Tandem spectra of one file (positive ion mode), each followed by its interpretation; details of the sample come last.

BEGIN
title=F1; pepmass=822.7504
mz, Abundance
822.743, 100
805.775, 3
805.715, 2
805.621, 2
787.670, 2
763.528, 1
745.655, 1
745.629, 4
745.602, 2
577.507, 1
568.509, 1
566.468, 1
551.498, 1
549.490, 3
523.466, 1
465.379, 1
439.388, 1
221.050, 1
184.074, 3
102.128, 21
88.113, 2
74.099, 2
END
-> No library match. Formula: undetermined. Fragments with one fitting formula: 102.128 C6H16N+, 88.113 C5H14N+. RT 9.5 min.

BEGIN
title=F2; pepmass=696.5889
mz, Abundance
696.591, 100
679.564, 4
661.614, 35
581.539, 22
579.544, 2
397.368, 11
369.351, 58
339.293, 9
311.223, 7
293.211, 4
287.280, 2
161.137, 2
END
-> Ion formula probably C45H78NO4+. (p = 0.83). RT 9.3 min.
Peak assignments: 696.591 = C45H78NO4+ (precursor); 679.564 = C45H75O4+ loss of NH3; 397.368 = C25H49O3+; 369.351 = C27H45+; 339.293 = C24H37N+•; 311.223 = C18H31O4+; 293.211 = C18H29O3+

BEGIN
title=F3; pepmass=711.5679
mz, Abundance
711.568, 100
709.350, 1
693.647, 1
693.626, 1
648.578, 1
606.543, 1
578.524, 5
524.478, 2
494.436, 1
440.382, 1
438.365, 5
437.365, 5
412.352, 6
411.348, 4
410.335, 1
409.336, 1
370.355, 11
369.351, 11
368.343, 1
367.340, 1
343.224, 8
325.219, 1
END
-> Ion formula C47H76NaO3+; adduct and structure open. Another ion of the same compound would help confirm this. RT 9.2 min.

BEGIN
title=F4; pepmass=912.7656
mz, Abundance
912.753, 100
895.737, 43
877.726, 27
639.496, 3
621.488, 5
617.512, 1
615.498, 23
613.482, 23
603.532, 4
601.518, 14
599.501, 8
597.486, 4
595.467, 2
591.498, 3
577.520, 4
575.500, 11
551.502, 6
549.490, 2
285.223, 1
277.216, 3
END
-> Ion formula probably C57H102NO7+. RT 9.2 min.
Peak assignments: 895.737 = C57H99O7+ loss of NH3; 877.726 = C57H97O6+ loss of H2O + NH3; 639.496 = C41H67O5+; 615.498 = C39H67O5+; 613.482 = C39H65O5+; 601.518 = C39H69O4+; 599.501 = C39H67O4+; 597.486 = C39H65O4+; 591.498 = C37H67O5+; 577.520 = C37H69O4+; 551.502 = C35H67O4+; 549.490 = C35H65O4+; 277.216 = C18H29O2+

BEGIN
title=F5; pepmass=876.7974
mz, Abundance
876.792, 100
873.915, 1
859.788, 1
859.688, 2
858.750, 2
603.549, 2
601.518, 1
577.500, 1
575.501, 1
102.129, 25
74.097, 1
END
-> Ion formula probably C55H106NO6+. Class: Glycerolipids. This scan alone may not settle the call. (p = 0.88). RT 9.9 min.
Peak assignments: 575.501 = C37H67O4+

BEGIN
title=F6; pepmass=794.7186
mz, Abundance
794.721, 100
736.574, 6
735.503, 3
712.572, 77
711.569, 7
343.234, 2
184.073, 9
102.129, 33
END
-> Ion formula probably C49H96NO6+. This scan alone may not settle the call. RT 9.1 min.

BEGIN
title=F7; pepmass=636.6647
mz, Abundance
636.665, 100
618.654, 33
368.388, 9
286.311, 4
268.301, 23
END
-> Tentatively N-[(2S,3R)-3-hydroxyoctadecan-2-yl]tetracosanamide, CCCCCCCCCCCCCCCCCCCCCCCC(=O)NC(C)C(O)CCCCCCCCCCCCCCC or a related isomer (C42H85NO2, [M+H]+). (p = 0.53). RT 9.3 min.
Peak assignments: 636.665 = C42H86NO2+ (precursor); 618.654 = C42H84NO+ loss of H2O; 368.388 = C24H50NO+; 286.311 = C18H40NO+; 268.301 = C18H38N+
Ranked candidates for C42H85NO2 [M+H]+: N-[(2S,3R)-3-hydroxyoctadecan-2-yl]tetracosanamide, CCCCCCCCCCCCCCCCCCCCCCCC(=O)NC(C)C(O)CCCCCCCCCCCCCCC: 0.53; N-(1-hydroxyoctadecan-2-yl)tetracosanamide, CCCCCCCCCCCCCCCCCCCCCCCC(=O)NC(CO)CCCCCCCCCCCCCCCC: 0.05; other: 0.42

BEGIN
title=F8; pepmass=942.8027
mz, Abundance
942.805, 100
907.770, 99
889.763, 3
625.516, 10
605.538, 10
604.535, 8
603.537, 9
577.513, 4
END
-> Ion formula probably C59H106NO7+. What was isolated is the M+2 isotope of that ion. (p = 0.72). RT 9.4 min.

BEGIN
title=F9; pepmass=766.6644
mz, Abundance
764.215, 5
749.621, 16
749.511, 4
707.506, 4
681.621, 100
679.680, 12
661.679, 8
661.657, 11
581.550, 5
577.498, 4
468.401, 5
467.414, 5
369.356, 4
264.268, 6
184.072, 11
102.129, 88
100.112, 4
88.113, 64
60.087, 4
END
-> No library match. Formula: undetermined. Fragments with one fitting formula: 102.129 C6H16N+, 88.113 C5H14N+. RT 9.3 min.

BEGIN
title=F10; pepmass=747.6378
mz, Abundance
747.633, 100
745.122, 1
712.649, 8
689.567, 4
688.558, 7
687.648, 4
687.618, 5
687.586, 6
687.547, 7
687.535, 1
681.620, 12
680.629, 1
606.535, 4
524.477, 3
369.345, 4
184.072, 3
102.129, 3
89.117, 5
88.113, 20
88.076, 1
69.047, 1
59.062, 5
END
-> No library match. Formula: undetermined. Mass differences fit C2H4O2 to 687.618. Fragments with one fitting formula: 102.129 C6H16N+, 88.113 C5H14N+. RT 9.2 min.

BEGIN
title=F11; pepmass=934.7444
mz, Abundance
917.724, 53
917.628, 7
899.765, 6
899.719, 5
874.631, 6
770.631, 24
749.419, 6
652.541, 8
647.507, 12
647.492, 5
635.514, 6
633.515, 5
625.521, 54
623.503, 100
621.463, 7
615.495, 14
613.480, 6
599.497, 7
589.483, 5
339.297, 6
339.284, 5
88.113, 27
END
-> Ion formula probably C59H100NO7+. This scan alone may not settle the call. (p = 0.87). RT 9.5 min.
Peak assignments: 917.724 = C59H97O7+ loss of NH3; 899.719 = C59H95O6+ loss of H2O + NH3; 770.631 = C48H84NO6+; 647.507 = C43H67O4+; 625.521 = C41H69O4+; 623.503 = C41H67O4+; 613.480 = C39H65O5+; 589.483 = C37H65O5+

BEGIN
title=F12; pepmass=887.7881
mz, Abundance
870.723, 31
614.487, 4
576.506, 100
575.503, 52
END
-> Ion formula C56H104NO6+; adduct and structure open. What was isolated is the M+1 isotope of that ion. RT 9.7 min.

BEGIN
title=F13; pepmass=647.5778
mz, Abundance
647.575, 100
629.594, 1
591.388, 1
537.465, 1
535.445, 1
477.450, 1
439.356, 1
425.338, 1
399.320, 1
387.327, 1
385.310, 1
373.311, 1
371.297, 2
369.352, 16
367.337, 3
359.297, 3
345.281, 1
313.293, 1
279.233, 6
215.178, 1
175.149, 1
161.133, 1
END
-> A weak lead: CE 18:3, C45H74O2, [M+H]+. (p = 0.50). RT 9.2 min.
Peak assignments: 647.575 = C45H75O2+ (precursor); 537.465 = C37H61O2+; 477.450 = C35H57+; 439.356 = C30H47O2+; 385.310 = C26H41O2+; 373.311 = C25H41O2+; 371.297 = C25H39O2+; 369.352 = C27H45+; 367.337 = C27H43+; 359.297 = C24H39O2+; 279.233 = C18H31O2+; 161.133 = C12H17+

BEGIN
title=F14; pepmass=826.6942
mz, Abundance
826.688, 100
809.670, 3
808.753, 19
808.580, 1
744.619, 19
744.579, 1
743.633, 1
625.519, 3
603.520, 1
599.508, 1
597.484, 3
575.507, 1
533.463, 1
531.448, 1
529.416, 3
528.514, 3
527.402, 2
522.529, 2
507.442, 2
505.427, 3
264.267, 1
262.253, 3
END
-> Ion formula probably C52H92NO6+. This scan alone may not settle the call. (p = 0.64). RT 9.4 min.
Peak assignments: 826.688 = C52H92NO6+ (precursor); 809.670 = C52H89O6+ loss of NH3; 744.619 = C46H82NO6+ loss of C6H10; 743.633 = C51H83O3+ loss of CH9NO3; 625.519 = C41H69O4+; 599.508 = C39H67O4+; 529.416 = C33H55NO4+•; 528.514 = C36H66NO+; 522.529 = C34H68NO2+; 507.442 = C32H59O4+; 505.427 = C32H57O4+; 262.253 = C18H32N+

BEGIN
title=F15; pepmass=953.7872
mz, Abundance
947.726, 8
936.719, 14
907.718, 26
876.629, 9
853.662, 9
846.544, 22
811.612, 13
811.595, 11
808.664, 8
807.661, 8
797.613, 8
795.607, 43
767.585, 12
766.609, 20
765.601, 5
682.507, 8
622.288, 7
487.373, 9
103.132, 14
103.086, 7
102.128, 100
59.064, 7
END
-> Ion formula probably C59H105N2O7+. Another ion of the same compound would help confirm this. (p = 0.81). RT 9.8 min.
Peak assignments: 795.607 = C49H81NO7+•; 767.585 = C48H79O7+; 766.609 = C49H82O6+•; 765.601 = C49H81O6+; 682.507 = C42H68NO6+; 103.086 = C4H11N2O+; 102.128 = C6H16N+

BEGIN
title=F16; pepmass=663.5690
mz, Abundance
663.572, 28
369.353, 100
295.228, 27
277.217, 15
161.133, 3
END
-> Likely formula C45H74O3 ([M+H]+, ion C45H75O3+). (p = 1.00). RT 9.4 min.
Peak assignments: 663.572 = C45H75O3+ (precursor); 369.353 = C27H45+; 295.228 = C18H31O3+; 277.217 = C18H29O2+
Ranked candidates for C45H74O3 [M+H]+: CCCCCc1oc(CCCCCCC(=O)OC2CCC3(C)C(=CCC4C3CCC3(C)C(C(C)CCCC(C)C)CCC43)C2)c(C)c1C: 0.14; other: 0.86

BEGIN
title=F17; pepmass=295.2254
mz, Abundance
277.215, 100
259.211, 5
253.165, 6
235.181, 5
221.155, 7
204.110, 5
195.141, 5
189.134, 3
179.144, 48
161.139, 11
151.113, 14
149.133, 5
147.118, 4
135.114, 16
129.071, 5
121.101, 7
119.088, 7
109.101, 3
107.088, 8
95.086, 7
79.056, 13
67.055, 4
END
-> A weak lead: FA 18:3;O, C18H30O3, [M+H]+. This scan alone may not settle the call. (p = 0.54). RT 9.4 min.
Peak assignments: 277.215 = C18H29O2+ loss of H2O; 221.155 = C14H21O2+ loss of C4H10O; 179.144 = C12H19O+; 149.133 = C11H17+; 129.071 = C10H9+; 121.101 = C9H13+; 95.086 = C7H11+; 67.055 = C5H7+

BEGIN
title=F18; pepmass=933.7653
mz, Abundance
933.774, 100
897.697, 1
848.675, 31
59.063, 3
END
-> Ion formula probably C59H101N2O6+. Another ion of the same compound would help confirm this. (p = 0.68). RT 9.7 min.
Peak assignments: 933.774 = C59H101N2O6+ (precursor); 848.675 = C54H90NO6+ loss of C5H11N

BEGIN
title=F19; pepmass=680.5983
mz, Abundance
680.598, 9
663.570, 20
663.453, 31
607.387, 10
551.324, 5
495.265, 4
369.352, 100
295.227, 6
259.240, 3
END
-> Tentatively CCCc1oc(CCCCCCCCC(=O)OC2CCC3(C)C(=CCC4C3CCC3(C)C(C(C)CCCC(C)C)CCC43)C2)c(C)c1C or a related isomer (C45H74O3, [M+NH4]+). (p = 0.52). RT 10.0 min.
Peak assignments: 680.598 = C45H78NO3+ (precursor); 663.570 = C45H75O3+ loss of NH3; 369.352 = C27H45+; 295.227 = C18H31O3+

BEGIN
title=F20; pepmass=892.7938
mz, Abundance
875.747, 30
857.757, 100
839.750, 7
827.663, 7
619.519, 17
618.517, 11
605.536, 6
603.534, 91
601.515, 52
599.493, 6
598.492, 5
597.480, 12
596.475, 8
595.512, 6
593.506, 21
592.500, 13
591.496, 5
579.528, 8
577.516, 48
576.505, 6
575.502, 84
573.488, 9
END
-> Ion formula probably C55H106NO7+. This scan alone may not settle the call. (p = 0.89). RT 9.5 min.
Peak assignments: 857.757 = C55H101O6+ loss of H2O + NH3; 839.750 = C55H99O5+ loss of 2 H2O + NH3; 619.519 = C38H69NO5+•; 603.534 = C39H71O4+; 599.493 = C35H67O7+; 593.506 = C36H67NO5+•; 591.496 = C37H67O5+; 575.502 = C37H67O4+

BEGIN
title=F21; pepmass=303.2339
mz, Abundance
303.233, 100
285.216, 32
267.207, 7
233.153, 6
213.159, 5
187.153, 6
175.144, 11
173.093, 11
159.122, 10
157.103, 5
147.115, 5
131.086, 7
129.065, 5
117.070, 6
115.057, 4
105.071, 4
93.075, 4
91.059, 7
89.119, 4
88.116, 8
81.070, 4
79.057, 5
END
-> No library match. Formula: undetermined. Fragments with one fitting formula: 131.086 C10H11+, 117.070 C9H9+, 81.070 C6H9+. RT 9.2 min.

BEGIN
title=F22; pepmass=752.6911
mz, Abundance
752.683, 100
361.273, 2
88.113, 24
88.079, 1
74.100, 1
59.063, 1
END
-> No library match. Candidate ion formulas, none certain: C50H90NO3+, score 0.82. Fragments with one fitting formula: 88.113 C5H14N+. RT 9.2 min.

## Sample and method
Run type: pooled QC
Method: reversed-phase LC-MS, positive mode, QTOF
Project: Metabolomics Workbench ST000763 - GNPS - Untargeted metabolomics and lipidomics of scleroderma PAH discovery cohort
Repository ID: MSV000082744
